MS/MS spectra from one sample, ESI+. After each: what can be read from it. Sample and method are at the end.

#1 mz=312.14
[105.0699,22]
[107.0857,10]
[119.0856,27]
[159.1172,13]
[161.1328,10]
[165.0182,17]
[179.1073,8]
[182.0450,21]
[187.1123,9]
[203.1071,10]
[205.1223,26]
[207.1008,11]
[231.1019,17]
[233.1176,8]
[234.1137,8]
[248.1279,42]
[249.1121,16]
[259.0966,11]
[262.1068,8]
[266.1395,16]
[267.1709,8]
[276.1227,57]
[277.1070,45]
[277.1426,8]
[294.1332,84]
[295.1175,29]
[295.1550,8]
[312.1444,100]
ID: Small ions: 159.1172 C12H15+, 119.0856 C9H11+, 107.0857 C8H11+, 105.0699 C8H9+. Formula: undetermined. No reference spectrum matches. It comes off at 4.5 min.

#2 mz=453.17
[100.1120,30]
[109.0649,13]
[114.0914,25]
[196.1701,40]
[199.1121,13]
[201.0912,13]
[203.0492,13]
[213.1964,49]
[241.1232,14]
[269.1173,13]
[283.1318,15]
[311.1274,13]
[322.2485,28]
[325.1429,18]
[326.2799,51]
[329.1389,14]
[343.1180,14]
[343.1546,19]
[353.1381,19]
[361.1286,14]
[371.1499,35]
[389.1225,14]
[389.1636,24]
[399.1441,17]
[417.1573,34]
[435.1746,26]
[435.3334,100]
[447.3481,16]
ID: Small ions: 114.0914 C6H12NO+, 109.0649 C7H9O+, 100.1120 C6H14N+. Formula: undetermined. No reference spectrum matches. It comes off at 4.5 min.

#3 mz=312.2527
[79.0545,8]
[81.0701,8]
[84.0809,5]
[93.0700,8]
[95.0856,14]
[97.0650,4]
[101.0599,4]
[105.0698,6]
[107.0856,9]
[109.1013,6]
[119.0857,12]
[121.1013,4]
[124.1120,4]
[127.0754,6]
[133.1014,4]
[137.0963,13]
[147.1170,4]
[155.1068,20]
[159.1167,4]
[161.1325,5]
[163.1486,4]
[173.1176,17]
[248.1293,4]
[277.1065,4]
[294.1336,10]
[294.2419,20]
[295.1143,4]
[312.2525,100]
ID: Small ions: 173.1176 C9H17O3+, 163.1486 C12H19+, 155.1068 C9H15O2+, 137.0963 C9H13O+, 127.0754 C7H11O2+, 124.1120 C8H14N+, 121.1013 C9H13+, 109.1013 C8H13+, 107.0856 C8H11+, 105.0698 C8H9+, 101.0599 C5H9O2+, 97.0650 C6H9O+, 95.0856 C7H11+, 93.0700 C7H9+, 84.0809 C5H10N+, 81.0701 C6H9+, 79.0545 C6H7+. Formula: undetermined. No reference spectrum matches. It comes off at 4.4 min.

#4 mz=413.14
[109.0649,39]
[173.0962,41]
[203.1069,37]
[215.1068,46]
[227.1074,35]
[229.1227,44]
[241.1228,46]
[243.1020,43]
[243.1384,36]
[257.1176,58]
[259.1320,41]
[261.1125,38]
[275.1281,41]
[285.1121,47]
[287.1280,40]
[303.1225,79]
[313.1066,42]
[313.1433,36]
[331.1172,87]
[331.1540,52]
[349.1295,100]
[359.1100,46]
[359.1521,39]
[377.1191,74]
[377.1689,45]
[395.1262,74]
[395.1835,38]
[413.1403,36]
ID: Probably not a sample metabolite as such: calcium adduct ion, CaC14H31NO8S+. This scan alone may not settle the call. It comes off at 4.4 min.

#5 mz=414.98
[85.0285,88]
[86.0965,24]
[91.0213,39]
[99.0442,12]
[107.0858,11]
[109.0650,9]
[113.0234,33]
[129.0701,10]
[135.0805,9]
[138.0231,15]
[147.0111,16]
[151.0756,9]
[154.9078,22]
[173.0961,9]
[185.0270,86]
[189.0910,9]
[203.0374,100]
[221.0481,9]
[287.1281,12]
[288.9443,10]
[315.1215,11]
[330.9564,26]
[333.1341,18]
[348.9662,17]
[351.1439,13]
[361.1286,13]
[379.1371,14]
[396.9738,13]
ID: Small ions: 151.0756 C9H11O2+, 135.0805 C9H11O+, 129.0701 C10H9+, 113.0234 C5H5O3+, 109.0650 C7H9O+, 107.0858 C8H11+, 99.0442 C5H7O2+, 86.0965 C5H12N+, 85.0285 C4H5O2+. Formula: undetermined. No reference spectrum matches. It comes off at 4.5 min.

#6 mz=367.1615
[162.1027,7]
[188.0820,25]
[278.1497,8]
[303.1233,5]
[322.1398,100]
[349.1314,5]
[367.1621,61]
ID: Small ions: 162.1027 C9H12N3+. Formula: undetermined. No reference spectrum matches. It comes off at 4.3 min.

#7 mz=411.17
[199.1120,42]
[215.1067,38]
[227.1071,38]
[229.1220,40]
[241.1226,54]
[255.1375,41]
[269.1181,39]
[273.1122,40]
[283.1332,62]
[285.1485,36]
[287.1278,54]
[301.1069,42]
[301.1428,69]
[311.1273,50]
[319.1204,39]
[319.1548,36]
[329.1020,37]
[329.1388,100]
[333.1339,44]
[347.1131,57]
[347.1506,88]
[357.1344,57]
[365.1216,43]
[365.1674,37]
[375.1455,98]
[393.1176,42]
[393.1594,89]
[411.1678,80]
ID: Reads as metal adduct ion. This scan alone may not settle the call. It comes off at 4.5 min.

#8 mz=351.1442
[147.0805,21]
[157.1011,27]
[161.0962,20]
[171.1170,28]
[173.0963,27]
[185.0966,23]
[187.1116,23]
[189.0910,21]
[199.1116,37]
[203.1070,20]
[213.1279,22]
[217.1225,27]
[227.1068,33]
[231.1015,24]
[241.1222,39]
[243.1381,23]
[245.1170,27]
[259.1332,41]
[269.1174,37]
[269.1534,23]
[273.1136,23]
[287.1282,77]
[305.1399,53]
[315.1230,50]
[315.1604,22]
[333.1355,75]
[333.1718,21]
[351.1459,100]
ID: Small ions: 171.1170 C13H15+. Formula: undetermined. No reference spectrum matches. It comes off at 4.4 min.

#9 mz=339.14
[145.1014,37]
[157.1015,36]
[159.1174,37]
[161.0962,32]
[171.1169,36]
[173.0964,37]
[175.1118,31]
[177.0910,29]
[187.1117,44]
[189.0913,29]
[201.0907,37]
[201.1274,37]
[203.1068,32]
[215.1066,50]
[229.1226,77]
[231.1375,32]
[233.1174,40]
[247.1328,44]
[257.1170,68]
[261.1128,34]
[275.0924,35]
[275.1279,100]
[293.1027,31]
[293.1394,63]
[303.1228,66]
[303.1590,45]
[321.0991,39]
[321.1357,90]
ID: Probably not a sample metabolite as such: calcium adduct ion, CaC17H28O2Cl+. It comes off at 4.4 min.

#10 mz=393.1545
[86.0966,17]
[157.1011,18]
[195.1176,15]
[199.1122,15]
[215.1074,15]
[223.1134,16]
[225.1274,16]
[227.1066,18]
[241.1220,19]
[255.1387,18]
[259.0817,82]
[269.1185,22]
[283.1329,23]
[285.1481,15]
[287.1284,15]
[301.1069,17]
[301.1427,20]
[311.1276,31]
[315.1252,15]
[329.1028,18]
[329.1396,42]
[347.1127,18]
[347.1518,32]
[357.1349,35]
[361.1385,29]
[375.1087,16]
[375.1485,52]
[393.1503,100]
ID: Small ions: 86.0966 C5H12N+. Formula: undetermined. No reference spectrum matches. It comes off at 4.3 min.

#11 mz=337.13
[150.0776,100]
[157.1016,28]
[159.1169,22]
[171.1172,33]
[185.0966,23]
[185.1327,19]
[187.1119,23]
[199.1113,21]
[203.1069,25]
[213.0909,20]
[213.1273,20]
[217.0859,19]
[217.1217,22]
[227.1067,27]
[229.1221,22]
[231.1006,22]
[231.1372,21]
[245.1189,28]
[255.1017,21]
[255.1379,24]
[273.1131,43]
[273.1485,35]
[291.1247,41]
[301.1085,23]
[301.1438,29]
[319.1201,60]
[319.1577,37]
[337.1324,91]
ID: Small ions: 171.1172 C13H15+, 159.1169 C12H15+, 150.0776 C6H8N5+. Formula: undetermined. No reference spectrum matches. It comes off at 4.3 min.

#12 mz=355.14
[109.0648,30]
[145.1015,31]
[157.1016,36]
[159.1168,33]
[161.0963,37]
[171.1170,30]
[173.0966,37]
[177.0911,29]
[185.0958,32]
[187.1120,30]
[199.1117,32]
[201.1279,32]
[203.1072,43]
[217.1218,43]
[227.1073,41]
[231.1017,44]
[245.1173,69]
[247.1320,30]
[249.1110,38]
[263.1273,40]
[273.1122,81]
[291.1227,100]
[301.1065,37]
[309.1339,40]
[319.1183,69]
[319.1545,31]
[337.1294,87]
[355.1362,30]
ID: Small ions: 171.1170 C13H15+, 159.1168 C12H15+, 109.0648 C7H9O+. Formula: undetermined. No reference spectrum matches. It comes off at 4.4 min.

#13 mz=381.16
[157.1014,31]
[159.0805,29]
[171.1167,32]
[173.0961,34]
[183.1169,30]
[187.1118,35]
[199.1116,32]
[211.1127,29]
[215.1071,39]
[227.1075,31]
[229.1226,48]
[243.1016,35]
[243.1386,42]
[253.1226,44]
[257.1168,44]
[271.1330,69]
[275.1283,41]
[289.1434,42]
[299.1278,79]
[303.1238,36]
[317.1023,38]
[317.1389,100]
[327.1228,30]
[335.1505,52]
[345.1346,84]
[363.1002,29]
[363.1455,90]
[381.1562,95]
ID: Probably not a sample metabolite as such: calcium adduct ion, CaC13H31N3O5S+. It comes off at 4.4 min.

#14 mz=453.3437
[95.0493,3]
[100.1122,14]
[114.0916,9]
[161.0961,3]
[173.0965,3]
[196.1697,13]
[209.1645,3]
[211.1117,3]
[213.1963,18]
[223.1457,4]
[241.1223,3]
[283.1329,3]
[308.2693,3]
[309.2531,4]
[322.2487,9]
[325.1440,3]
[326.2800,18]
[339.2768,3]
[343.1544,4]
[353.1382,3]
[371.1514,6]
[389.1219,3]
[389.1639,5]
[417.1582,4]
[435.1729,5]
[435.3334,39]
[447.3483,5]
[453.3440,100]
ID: Small ions: 114.0916 C6H12NO+, 100.1122 C6H14N+, 95.0493 C6H7O+. Formula: undetermined. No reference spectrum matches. It comes off at 4.5 min.

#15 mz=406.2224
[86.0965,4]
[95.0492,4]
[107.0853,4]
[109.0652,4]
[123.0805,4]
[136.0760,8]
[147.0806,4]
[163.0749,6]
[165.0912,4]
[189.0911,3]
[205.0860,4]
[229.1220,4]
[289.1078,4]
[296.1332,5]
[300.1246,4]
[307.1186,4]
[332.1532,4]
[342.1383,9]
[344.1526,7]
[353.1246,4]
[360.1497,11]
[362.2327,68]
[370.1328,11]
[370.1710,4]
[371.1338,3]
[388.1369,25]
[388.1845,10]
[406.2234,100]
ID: Small ions: 136.0760 C8H10NO+, 123.0805 C8H11O+, 109.0652 C7H9O+, 107.0853 C8H11+, 95.0492 C6H7O+, 86.0965 C5H12N+. Formula: undetermined. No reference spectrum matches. It comes off at 4.3 min.

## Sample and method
Source given for the study: environmental samples
Mass spectrometer: Q Exactive
Method: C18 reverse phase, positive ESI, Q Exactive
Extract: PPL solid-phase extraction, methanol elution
Latitude and longitude as deposited: 34.85 N, 121.41 W
Material: seawater dissolved organic matter
Project: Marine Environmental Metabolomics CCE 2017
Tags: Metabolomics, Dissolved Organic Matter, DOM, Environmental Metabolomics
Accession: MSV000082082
